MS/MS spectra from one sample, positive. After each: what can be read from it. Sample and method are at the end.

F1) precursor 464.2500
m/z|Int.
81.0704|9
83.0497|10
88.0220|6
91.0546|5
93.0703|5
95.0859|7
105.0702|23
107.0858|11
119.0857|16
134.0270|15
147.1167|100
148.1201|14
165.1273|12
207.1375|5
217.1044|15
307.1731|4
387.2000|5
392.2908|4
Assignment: [M+NH4]+ of C21H34O10; a weak lead is CC(=CCC(COC1OC(CO)C(O)C(O)C1O)C(C)C(=O)O)CC1CC(C)C(=O)O1 or something close to it. Estimated probability 0.51. It comes off at 4.7 min.
Candidates for C21H34O10 [M+NH4]+, with the chance of each: 0.51 CC(=CCC(COC1OC(CO)C(O)C(O)C1O)C(C)C(=O)O)CC1CC(C)C(=O)O1; 0.49 not listed
Assigned peaks: 387.2000: C19H31O8+ loss of C2H7NO2; 207.1375: C13H19O2+; 165.1273: C11H17O+; 147.1167: C11H15+; 119.0857: C9H11+; 107.0858: C8H11+; 105.0702: C8H9+; 95.0859: C7H11+; 93.0703: C7H9+; 91.0546: C7H7+; 83.0497: C5H7O+; 81.0704: C6H9+

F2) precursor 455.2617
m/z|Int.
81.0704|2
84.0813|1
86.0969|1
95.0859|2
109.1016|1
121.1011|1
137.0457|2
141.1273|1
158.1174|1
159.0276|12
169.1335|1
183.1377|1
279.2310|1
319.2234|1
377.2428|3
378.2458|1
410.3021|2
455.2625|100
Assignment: Small ions: 121.1011 C9H13+, 109.1016 C8H13+, 95.0859 C7H11+, 86.0969 C5H12N+, 84.0813 C5H10N+, 81.0704 C6H9+. No confident formula. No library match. It comes off at 4.7 min.

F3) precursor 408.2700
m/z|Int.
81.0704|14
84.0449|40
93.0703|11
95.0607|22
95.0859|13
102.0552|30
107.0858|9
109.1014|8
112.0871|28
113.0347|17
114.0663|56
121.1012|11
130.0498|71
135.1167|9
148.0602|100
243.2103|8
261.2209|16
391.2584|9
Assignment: Small ions: 135.1167 C10H15+, 130.0498 C5H8NO3+, 121.1012 C9H13+, 113.0347 C4H5N2O2+, 109.1014 C8H13+, 107.0858 C8H11+, 102.0552 C4H8NO2+, 95.0859 C7H11+, 95.0607 C5H7N2+, 93.0703 C7H9+, 84.0449 C4H6NO+, 81.0704 C6H9+. Commonly read as 84.0449 (glutamate or glutamine fragment), though other structures fit. No confident formula. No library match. It comes off at 4.7 min.

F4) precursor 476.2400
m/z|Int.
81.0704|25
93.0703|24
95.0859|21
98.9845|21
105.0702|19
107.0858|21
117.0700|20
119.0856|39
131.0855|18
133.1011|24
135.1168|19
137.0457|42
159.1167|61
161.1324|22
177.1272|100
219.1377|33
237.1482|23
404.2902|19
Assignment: Small ions: 161.1324 C12H17+, 159.1167 C12H15+, 135.1168 C10H15+, 133.1011 C10H13+, 131.0855 C10H11+, 119.0856 C9H11+, 117.0700 C9H9+, 107.0858 C8H11+, 105.0702 C8H9+, 95.0859 C7H11+, 93.0703 C7H9+, 81.0704 C6H9+. No confident formula. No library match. It comes off at 4.7 min.

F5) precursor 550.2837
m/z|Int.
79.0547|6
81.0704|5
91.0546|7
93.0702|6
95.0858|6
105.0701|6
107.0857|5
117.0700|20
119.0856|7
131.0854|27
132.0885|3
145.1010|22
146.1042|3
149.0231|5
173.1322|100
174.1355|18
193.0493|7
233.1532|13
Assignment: C25H44NO12+; most likely C25H40O12 as [M+NH4]+. No structure assigned. This scan alone may not settle the call. Estimated probability 0.73. It comes off at 4.7 min.
Assigned peaks: 233.1532: C15H21O2+; 193.0493: C10H9O4+; 173.1322: C13H17+; 149.0231: C8H5O3+; 145.1010: C11H13+; 131.0854: C10H11+; 119.0856: C9H11+; 117.0700: C9H9+; 107.0857: C8H11+; 105.0701: C8H9+; 95.0858: C7H11+; 93.0702: C7H9+; 91.0546: C7H7+; 81.0704: C6H9+; 79.0547: C6H7+

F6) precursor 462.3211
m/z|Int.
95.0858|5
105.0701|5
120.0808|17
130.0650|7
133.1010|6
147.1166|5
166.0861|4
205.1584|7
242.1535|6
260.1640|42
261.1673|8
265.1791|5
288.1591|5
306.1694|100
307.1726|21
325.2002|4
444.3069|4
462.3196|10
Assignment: Best ion formula, uncertain: C27H44NO5+. This scan alone may not settle the call. Estimated probability 0.50. It comes off at 4.8 min.
Assigned peaks: 462.3196: C27H44NO5+ precursor; 306.1694: C17H24NO4+ loss of C10H20O; 288.1591: C17H22NO3+ loss of C10H22O2; 265.1791: C16H25O3+ loss of C11H19NO2; 260.1640: C16H22NO2+; 242.1535: C16H20NO+; 205.1584: C14H21O+; 166.0861: C9H12NO2+; 147.1166: C11H15+; 133.1010: C10H13+; 130.0650: C9H8N+; 120.0808: C8H10N+; 105.0701: C8H9+; 95.0858: C7H11+

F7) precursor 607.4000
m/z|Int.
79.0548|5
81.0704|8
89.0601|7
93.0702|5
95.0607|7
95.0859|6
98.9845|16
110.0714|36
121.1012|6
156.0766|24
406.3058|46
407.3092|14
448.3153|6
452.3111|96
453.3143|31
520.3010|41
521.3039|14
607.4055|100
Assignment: Small ions: 156.0766 C6H10N3O2+, 121.1012 C9H13+, 95.0859 C7H11+, 95.0607 C5H7N2+, 93.0702 C7H9+, 89.0601 C4H9O2+, 81.0704 C6H9+, 79.0548 C6H7+. No confident formula. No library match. It comes off at 4.8 min.

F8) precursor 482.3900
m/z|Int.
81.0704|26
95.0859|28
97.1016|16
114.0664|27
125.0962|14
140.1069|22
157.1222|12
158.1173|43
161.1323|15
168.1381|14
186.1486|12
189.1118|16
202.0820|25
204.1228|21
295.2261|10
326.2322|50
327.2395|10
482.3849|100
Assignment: Small ions: 161.1323 C12H17+, 97.1016 C7H13+, 95.0859 C7H11+, 81.0704 C6H9+. No confident formula. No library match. It comes off at 4.8 min.

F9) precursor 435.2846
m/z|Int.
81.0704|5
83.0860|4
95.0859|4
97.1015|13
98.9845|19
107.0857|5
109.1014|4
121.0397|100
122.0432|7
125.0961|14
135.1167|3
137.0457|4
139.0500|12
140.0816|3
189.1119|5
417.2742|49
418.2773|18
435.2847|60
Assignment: Mass differences fit H2O to 417.2742. Small ions: 139.0500 C6H7N2O2+, 97.1015 C7H13+. No confident formula. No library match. It comes off at 4.8 min.

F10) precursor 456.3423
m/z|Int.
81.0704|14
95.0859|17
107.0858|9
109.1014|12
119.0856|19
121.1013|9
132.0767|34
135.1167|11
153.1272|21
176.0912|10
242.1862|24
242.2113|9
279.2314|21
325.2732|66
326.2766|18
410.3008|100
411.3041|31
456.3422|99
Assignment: Mass differences fit C2H6O to 410.3008. Small ions: 135.1167 C10H15+, 121.1013 C9H13+, 119.0856 C9H11+, 109.1014 C8H13+, 107.0858 C8H11+, 95.0859 C7H11+, 81.0704 C6H9+. Candidate ion formulas, none certain: C24H46N3O5+ 0.39. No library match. It comes off at 4.8 min.

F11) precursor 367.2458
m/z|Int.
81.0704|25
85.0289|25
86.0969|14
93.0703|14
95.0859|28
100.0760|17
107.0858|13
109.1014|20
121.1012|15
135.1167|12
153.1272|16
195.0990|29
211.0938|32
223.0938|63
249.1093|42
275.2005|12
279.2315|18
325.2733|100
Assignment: Small ions: 135.1167 C10H15+, 121.1012 C9H13+, 109.1014 C8H13+, 107.0858 C8H11+, 100.0760 C5H10NO+, 95.0859 C7H11+, 93.0703 C7H9+, 86.0969 C5H12N+, 85.0289 C4H5O2+, 81.0704 C6H9+. No confident formula. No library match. It comes off at 4.8 min.

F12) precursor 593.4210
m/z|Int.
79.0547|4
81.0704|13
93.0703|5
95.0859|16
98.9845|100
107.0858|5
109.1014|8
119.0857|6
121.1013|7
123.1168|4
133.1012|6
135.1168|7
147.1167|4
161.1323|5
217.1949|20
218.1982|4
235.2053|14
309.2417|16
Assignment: Small ions: 161.1323 C12H17+, 135.1168 C10H15+, 133.1012 C10H13+, 121.1013 C9H13+, 119.0857 C9H11+, 109.1014 C8H13+, 107.0858 C8H11+, 95.0859 C7H11+, 93.0703 C7H9+, 81.0704 C6H9+. No confident formula. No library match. It comes off at 4.8 min.

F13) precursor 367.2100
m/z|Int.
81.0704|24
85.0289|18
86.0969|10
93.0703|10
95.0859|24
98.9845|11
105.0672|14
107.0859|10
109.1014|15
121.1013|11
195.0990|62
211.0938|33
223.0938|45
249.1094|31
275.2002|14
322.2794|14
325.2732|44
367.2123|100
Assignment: Small ions: 121.1013 C9H13+, 109.1014 C8H13+, 107.0859 C8H11+, 95.0859 C7H11+, 93.0703 C7H9+, 86.0969 C5H12N+, 85.0289 C4H5O2+, 81.0704 C6H9+. Commonly read as 86.0969 (leucine or isoleucine immonium), though other structures fit. No confident formula. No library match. It comes off at 4.8 min.

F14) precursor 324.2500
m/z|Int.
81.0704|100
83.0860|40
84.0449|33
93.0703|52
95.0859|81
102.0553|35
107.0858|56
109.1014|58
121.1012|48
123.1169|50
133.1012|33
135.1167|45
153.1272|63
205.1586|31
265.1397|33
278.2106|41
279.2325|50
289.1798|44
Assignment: Small ions: 123.1169 C9H15+, 121.1012 C9H13+, 109.1014 C8H13+, 107.0858 C8H11+, 102.0553 C4H8NO2+, 95.0859 C7H11+, 93.0703 C7H9+, 84.0449 C4H6NO+, 83.0860 C6H11+, 81.0704 C6H9+. Commonly read as 84.0449 (glutamate or glutamine fragment), though other structures fit. No confident formula. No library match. It comes off at 4.8 min.

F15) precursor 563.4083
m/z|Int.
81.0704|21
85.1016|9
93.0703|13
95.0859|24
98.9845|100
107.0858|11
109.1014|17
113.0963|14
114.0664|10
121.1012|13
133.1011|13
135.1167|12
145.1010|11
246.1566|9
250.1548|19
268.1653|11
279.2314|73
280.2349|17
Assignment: Small ions: 145.1010 C11H13+, 135.1167 C10H15+, 133.1011 C10H13+, 121.1012 C9H13+, 109.1014 C8H13+, 107.0858 C8H11+, 95.0859 C7H11+, 93.0703 C7H9+, 85.1016 C6H13+, 81.0704 C6H9+. No confident formula. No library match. It comes off at 4.9 min.

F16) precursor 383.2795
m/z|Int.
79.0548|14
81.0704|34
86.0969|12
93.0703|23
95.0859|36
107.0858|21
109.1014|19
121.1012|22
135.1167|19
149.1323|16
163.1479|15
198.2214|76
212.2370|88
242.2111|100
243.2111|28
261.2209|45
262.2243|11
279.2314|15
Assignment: Small ions: 163.1479 C12H19+, 149.1323 C11H17+, 135.1167 C10H15+, 121.1012 C9H13+, 109.1014 C8H13+, 107.0858 C8H11+, 95.0859 C7H11+, 93.0703 C7H9+, 86.0969 C5H12N+, 81.0704 C6H9+, 79.0548 C6H7+. Candidate ion formulas, none certain: C23H35N4O+ 0.21. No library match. It comes off at 4.9 min.

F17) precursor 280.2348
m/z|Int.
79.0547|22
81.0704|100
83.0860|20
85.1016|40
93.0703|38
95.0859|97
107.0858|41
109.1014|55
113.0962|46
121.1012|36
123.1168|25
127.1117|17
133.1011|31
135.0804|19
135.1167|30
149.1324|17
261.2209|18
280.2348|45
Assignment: Composition C18H31O2+; not identified further. What was isolated is the M+1 isotope of that ion. Estimated probability 0.98. It comes off at 4.9 min.

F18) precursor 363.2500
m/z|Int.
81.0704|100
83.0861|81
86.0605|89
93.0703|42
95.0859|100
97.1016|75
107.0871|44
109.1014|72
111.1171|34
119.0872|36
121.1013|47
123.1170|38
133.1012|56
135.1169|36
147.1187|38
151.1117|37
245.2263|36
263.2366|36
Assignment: Best ion formula, uncertain: C22H35O4+. This scan alone may not settle the call. Estimated probability 0.61. It comes off at 4.9 min.
Assigned peaks: 263.2366: C18H31O+ loss of C4H4O3; 245.2263: C18H29+ loss of C4H6O4; 151.1117: C10H15O+; 135.1169: C10H15+; 133.1012: C10H13+; 123.1170: C9H15+; 121.1013: C9H13+; 111.1171: C8H15+; 109.1014: C8H13+; 97.1016: C7H13+; 95.0859: C7H11+; 93.0703: C7H9+; 83.0861: C6H11+; 81.0704: C6H9+

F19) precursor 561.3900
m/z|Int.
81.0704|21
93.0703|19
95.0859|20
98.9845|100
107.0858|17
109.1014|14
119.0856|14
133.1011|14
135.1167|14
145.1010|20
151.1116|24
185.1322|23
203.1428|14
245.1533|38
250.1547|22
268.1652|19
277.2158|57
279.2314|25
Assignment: Small ions: 145.1010 C11H13+, 135.1167 C10H15+, 133.1011 C10H13+, 119.0856 C9H11+, 109.1014 C8H13+, 107.0858 C8H11+, 95.0859 C7H11+, 93.0703 C7H9+, 81.0704 C6H9+. No confident formula. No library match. It comes off at 4.9 min.

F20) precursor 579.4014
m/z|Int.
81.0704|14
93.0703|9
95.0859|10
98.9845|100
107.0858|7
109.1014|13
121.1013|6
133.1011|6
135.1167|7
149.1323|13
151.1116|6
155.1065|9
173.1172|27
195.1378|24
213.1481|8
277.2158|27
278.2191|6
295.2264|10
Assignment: Small ions: 149.1323 C11H17+, 135.1167 C10H15+, 133.1011 C10H13+, 121.1013 C9H13+, 109.1014 C8H13+, 107.0858 C8H11+, 95.0859 C7H11+, 93.0703 C7H9+, 81.0704 C6H9+. Candidate ion formulas, none certain: C30H60O8P+ 0.48. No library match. It comes off at 4.9 min.

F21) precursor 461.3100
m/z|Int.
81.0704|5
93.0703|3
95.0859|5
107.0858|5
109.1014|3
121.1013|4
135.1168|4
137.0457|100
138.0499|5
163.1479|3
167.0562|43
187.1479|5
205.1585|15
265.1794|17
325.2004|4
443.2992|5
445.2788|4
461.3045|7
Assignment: Small ions: 107.0858 C8H11+, 95.0859 C7H11+, 81.0704 C6H9+. No confident formula. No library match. It comes off at 4.9 min.

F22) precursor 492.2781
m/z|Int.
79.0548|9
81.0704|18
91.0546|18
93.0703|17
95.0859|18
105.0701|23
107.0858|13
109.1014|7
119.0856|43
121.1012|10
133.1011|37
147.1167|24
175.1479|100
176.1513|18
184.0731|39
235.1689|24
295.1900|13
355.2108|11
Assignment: Small ions: 147.1167 C11H15+, 133.1011 C10H13+, 121.1012 C9H13+, 119.0856 C9H11+, 109.1014 C8H13+, 107.0858 C8H11+, 105.0701 C8H9+, 95.0859 C7H11+, 93.0703 C7H9+, 91.0546 C7H7+, 81.0704 C6H9+, 79.0548 C6H7+. Commonly read as 91.0546 (benzyl or tropylium), though other structures fit. No confident formula. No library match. It comes off at 4.9 min.

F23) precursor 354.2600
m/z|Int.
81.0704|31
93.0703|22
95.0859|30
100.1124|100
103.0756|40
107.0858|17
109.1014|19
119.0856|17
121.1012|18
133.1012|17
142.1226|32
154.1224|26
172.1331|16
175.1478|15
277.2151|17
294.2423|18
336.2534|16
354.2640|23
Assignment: Small ions: 133.1012 C10H13+, 121.1012 C9H13+, 119.0856 C9H11+, 109.1014 C8H13+, 107.0858 C8H11+, 103.0756 C5H11O2+, 100.1124 C6H14N+, 95.0859 C7H11+, 93.0703 C7H9+, 81.0704 C6H9+. Candidate ion formulas, none certain: C18H37NNaO4+ 0.08. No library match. It comes off at 4.9 min.

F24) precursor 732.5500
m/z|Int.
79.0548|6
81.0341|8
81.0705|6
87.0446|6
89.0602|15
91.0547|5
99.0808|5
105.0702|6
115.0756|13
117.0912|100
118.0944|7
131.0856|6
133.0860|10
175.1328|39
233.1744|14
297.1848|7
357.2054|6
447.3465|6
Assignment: [M+NH4]+ of C36H74O13; best candidate, uncertain: PPG (12), CC(O)COC(C)COC(C)COC(C)COC(C)COC(C)COC(C)COC(C)COC(C)COC(C)COC(C)COC(C)CO. Likely class: Organooxygen compounds. Estimated probability 0.66. It comes off at 4.9 min.
Candidates for C36H74O13 [M+NH4]+, with the chance of each: 0.66 PPG (12), CC(O)COC(C)COC(C)COC(C)COC(C)COC(C)COC(C)COC(C)COC(C)COC(C)COC(C)COC(C)CO; 0.05 OCCCOCCCOCCCOCCCOCCCOCCCOCCCOCCCOCCCOCCCOCCCOCCCO; 0.29 not listed
Assigned peaks: 357.2054: C22H29O4+; 297.1848: C20H25O2+; 233.1744: C12H25O4+; 175.1328: C9H19O3+; 133.0860: C6H13O3+; 131.0856: C10H11+; 117.0912: C6H13O2+; 115.0756: C6H11O2+; 105.0702: C8H9+; 99.0808: C6H11O+; 91.0547: C7H7+; 89.0602: C4H9O2+; 87.0446: C4H7O2+; 81.0705: C6H9+; 81.0341: C5H5O+; 79.0548: C6H7+

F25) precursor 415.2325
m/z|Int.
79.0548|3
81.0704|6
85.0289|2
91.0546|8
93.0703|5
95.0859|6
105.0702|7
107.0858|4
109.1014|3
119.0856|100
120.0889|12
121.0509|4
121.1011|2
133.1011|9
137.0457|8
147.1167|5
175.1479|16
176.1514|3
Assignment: C21H35O8+; most likely C21H34O8 as [M+H]+. No structure assigned. Estimated probability 0.86. It comes off at 4.9 min.
Candidates for C21H34O8 [M+H]+, with the chance of each: 0.11 CC(=O)OC(C)C=CC1=C(C)CC(OC2OC(CO)C(O)C(O)C2O)CC1(C)C (in silico); 0.89 not listed
Assigned peaks: 175.1479: C13H19+; 147.1167: C11H15+; 133.1011: C10H13+; 119.0856: C9H11+; 107.0858: C8H11+; 105.0702: C8H9+; 95.0859: C7H11+; 93.0703: C7H9+; 91.0546: C7H7+; 81.0704: C6H9+

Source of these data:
Organism: Homo sapiens
Instrument: Q Exactive
Preparation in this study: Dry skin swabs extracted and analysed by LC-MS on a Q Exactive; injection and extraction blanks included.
Material: skin swab, left hip (dry swab)
Clinical group: post rupture
Time: 16 days since placement
Project: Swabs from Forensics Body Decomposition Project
